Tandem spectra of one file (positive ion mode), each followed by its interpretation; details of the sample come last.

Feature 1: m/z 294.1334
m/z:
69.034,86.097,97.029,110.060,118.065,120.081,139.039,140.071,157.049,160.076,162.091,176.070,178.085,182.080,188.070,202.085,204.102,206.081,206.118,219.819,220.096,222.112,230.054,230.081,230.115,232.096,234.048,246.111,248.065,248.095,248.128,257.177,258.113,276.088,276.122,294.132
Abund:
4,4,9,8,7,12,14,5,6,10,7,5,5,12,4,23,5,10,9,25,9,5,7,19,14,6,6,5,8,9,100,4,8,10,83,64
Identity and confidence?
Neutral losses: CH2O2 to 248.128. By mass alone: 160.076 C10H10NO+, 139.039 C7H7O3+, 120.081 C8H10N+, 118.065 C8H8N+, 110.060 C6H8NO+, 97.029 C5H5O2+. No confident formula. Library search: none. Retention 143 s.

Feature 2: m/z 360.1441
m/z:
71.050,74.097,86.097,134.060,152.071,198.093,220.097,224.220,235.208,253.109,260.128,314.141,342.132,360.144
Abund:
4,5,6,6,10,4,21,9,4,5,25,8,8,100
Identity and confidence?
Ion formula C19H22NO6+; adduct and structure open. Retention 124 s.

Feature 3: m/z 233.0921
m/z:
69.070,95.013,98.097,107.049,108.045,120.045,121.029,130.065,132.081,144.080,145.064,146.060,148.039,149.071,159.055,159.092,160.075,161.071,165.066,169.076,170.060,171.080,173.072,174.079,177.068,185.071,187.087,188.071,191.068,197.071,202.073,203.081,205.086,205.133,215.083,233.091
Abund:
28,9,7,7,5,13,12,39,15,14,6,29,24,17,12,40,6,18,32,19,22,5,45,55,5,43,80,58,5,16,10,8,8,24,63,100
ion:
C5H9+,C5H3O2+,-,C7H7O+,C6H6NO+,C7H6NO+,C7H5O2+,C9H8N+,C9H10N+,C10H10N+ (C2H3NO3 lost),C10H9O+ (C2H4N2O2 lost),C9H8NO+ (C3H5NO2 lost),C8H6NO2+ (C4H7NO lost),C8H9N2O+ (C4H4O2 lost),C9H7N2O+ (C3H6O2 lost),C10H11N2+ (C2H2O3 lost),C10H10NO+ (C2H3NO2 lost),C9H9N2O+ (C3H4O2 lost),C8H9N2O2+ (C4H4O lost),C11H9N2+ (CH2O2 + H2O lost),C11H8NO+ (CH5NO2 lost),-,C10H9N2O+ (C2H4O2 lost),C10H10N2O+•,-,C11H9N2O+ (CH4O2 lost),C11H11N2O+ (CH2O2 lost),C11H10NO2+ (CH3NO lost),-,C12H9N2O+ (2 H2O lost),-,-,-,-,C12H11N2O2+ (H2O lost),C12H13N2O3+ precursor
Identity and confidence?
C12H13N2O3+; most likely C12H12N2O3 as [M+H]+. No structure assigned. Confidence 0.82. Retention 142 s.

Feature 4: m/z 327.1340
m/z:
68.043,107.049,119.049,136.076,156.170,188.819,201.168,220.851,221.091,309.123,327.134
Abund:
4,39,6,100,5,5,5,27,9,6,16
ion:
-,C7H7O+,C8H7O+,C8H10NO+,-,-,-,-,-,-,C18H19N2O4+ precursor
What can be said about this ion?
[M+H]+ of C18H18N2O4; probably O=C1NC(Cc2ccc(O)cc2)C(=O)NC1Cc1ccc(O)cc1 or a near isomer. Class: Carboxylic acids and derivatives. Confidence 0.78. Retention 80 s.
Structure candidates for C18H18N2O4 [M+H]+, most likely first: O=C1NC(Cc2ccc(O)cc2)C(=O)NC1Cc1ccc(O)cc1, p=78%; not listed, p=22%

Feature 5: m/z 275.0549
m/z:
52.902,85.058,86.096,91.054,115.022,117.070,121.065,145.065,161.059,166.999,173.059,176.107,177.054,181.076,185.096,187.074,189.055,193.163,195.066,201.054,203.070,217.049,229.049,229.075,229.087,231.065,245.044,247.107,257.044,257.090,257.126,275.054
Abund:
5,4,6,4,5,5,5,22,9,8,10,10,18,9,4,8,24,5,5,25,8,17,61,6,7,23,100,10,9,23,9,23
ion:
-,-,-,C7H7+,-,-,-,C10H9O+,-,-,C11H9O2+,-,-,-,-,-,C11H9O3+ (C3H2O3 lost),-,-,-,C12H11O3+ (C2O3 lost),C12H9O4+ (C2H2O2 lost),C13H9O4+ (CH2O2 lost),-,-,C13H11O4+ (CO2 lost),C13H9O5+ (CH2O lost),-,-,-,-,C14H11O6+ precursor
Best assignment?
C14H11O6+; most likely C14H10O6 as [M+H]+. No structure assigned. Confidence 0.74. Retention 141 s.

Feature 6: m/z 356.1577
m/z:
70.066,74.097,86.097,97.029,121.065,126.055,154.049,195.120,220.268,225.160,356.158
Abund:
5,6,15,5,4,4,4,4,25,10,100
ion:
C4H8N+,C4H12N+,C5H12N+,C5H5O2+,C8H9O+,C6H8NO2+,-,-,-,C12H21N2O2+,C17H23N3NaO4+ precursor
What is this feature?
Best ion formula, uncertain: C17H23N3NaO4+. Another ion of the same compound would help confirm this. Confidence 0.85. Retention 137 s.

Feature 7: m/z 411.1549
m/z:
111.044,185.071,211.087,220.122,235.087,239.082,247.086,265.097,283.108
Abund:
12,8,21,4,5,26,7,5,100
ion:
C6H7O2+,C11H9N2O+,C13H11N2O+,-,C15H11N2O+,C14H11N2O2+,C16H11N2O+,C16H13N2O2+,C16H15N2O3+
What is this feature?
Best ion formula, uncertain: C22H23N2O6+. Confidence 0.54. Retention 135 s.

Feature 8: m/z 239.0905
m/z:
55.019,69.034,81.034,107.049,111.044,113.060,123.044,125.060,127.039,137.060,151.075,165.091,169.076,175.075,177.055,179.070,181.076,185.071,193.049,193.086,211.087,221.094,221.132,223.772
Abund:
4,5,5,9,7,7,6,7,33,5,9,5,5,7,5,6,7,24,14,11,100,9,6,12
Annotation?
Neutral losses: CH2O2 to 193.086, C2H6O to 193.049. By mass alone: 127.039 C6H7O3+, 125.060 C7H9O2+, 123.044 C7H7O2+, 113.060 C6H9O2+, 111.044 C6H7O2+, 107.049 C7H7O+, 81.034 C5H5O+, 69.034 C4H5O+. No confident formula. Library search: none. Retention 100 s.

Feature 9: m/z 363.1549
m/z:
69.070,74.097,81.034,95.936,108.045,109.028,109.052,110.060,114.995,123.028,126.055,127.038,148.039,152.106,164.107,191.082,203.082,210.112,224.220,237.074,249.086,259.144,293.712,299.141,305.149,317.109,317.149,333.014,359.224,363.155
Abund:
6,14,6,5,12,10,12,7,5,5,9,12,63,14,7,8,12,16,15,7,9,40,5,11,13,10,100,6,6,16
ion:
C5H9+,C4H12N+,C5H5O+,-,C6H6NO+,C6H5O2+,C6H7NO+•,C6H8NO+,-,C3H7O5+,C6H8NO2+,C6H7O3+,C8H6NO2+,-,C10H14NO+,C10H11N2O2+,C11H11N2O2+,-,-,-,-,C15H19N2O2+,-,C17H19N2O3+ (CH2O2 + H2O lost),-,-,-,-,-,C18H23N2O6+ precursor
What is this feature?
Best ion formula, uncertain: C18H23N2O6+. Confidence 0.69. Retention 124 s.

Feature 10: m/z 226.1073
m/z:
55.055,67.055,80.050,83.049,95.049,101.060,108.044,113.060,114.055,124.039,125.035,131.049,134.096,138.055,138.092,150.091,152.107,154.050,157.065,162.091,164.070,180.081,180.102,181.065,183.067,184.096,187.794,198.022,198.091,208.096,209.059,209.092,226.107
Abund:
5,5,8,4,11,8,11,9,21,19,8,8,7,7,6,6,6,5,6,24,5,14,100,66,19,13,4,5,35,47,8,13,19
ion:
C4H7+,C5H7+,C5H6N+,C5H7O+,C6H7O+,C5H9O2+,C6H6NO+,C6H9O2+,C5H8NO2+,C6H6NO2+,-,C9H7O+ (C2H9NO3 lost),C9H12N+ (C2H4O4 lost),C7H8NO2+ (C4H8O2 lost),C8H12NO+ (C3H4O3 lost),C9H12NO+ (C2H4O3 lost),C9H14NO+ (C2H2O3 lost),C7H8NO3+ (C4H8O lost),-,C10H12NO+ (CH2O2 + H2O lost),-,-,C10H14NO2+ (CH2O2 lost),-,-,-,-,-,-,C11H14NO3+ (H2O lost),-,-,C11H16NO4+ precursor
Which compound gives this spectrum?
C11H16NO4+; most likely C11H15NO4 as [M+H]+. No structure assigned. Confidence 0.81. Retention 124 s.

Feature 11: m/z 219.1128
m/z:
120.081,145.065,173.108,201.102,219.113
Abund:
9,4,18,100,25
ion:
C8H10N+ (C4H5NO2 lost),C10H9O+ (C2H6N2O lost),C11H13N2+ (CH2O2 lost),C12H13N2O+ (H2O lost),C12H15N2O2+ precursor
Identity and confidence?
C12H15N2O2+; most likely C12H14N2O2 as [M+H]+. No structure assigned. Confidence 0.85. Retention 131 s.

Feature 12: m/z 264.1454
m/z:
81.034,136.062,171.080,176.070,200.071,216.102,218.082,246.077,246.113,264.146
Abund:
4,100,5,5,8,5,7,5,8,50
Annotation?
By mass alone: 136.062 C5H6N5+. Commonly read as 136.062 (protonated adenine), though other structures fit. Ranked ion formulas (unconfirmed): C12H18N5O2+ (score 0.33, explains 46%). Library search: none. Retention 112 s.

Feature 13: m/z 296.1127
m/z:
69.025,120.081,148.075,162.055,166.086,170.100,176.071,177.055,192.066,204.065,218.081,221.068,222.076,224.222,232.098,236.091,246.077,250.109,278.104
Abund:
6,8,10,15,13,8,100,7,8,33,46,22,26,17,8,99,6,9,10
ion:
-,C8H10N+,C9H10NO+,C9H8NO2+,C9H12NO2+,-,C10H10NO2+,C10H9O3+,C10H10NO3+,C11H10NO3+ (C3H8O3 lost),C12H12NO3+ (C2H6O3 lost),-,C11H12NO4+ (C3H6O2 lost),-,C13H14NO3+ (CH2O2 + H2O lost),-,C13H12NO4+ (CH6O2 lost),C13H16NO4+ (CH2O2 lost),-
What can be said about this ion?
C14H18NO6+; most likely C14H17NO6 as [M+H]+. No structure assigned. Confidence 0.87. Retention 126 s.

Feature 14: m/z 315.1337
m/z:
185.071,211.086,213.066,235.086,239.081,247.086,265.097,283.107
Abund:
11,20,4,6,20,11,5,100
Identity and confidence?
C17H19N2O4+; most likely C17H18N2O4 as [M+H]+. No structure assigned. Retention 111 s.

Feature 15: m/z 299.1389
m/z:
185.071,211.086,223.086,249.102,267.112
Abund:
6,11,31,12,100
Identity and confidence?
C17H19N2O3+; most likely C17H18N2O3 as [M+H]+. No structure assigned. Retention 138 s.

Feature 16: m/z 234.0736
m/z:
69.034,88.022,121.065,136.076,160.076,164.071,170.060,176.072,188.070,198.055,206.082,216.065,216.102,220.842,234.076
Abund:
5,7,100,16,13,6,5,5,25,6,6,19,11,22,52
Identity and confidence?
By mass alone: 136.076 C8H10NO+, 121.065 C8H9O+. Commonly read as 136.076 (tyrosine immonium), though other structures fit. Ranked ion formulas (unconfirmed): C10H11F3NO2+ (score 0.21, explains 43%); C5H17NO7P+ (score 0.13, explains 24%); C10H13NNaO4+ (score 0.09, explains 43%). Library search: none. Retention 100 s.

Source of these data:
Organisms in the study include: Botrytis cinerea, Bacillus subtilis
Acquired on: Q Exactive HF
Run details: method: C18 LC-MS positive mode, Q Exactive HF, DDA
Study: Botrytis-Bacillus - Interaction
